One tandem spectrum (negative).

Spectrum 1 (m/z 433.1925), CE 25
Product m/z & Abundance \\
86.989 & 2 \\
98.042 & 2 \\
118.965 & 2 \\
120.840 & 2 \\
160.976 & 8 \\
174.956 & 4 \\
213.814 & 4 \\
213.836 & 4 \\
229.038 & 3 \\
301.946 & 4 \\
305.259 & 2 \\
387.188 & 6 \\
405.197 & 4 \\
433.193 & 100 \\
Precursor loses CO to 405.197, CH2O2 to 387.188. No formula scored well. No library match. It comes off at 183 s.

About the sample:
Sample origin: Homo sapiens
Instrument: ABI Sciex 6600 TripleTOF
Genotype: circLARP2 knockout
Strain: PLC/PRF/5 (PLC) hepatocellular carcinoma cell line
Material: Cultured cells
Sample: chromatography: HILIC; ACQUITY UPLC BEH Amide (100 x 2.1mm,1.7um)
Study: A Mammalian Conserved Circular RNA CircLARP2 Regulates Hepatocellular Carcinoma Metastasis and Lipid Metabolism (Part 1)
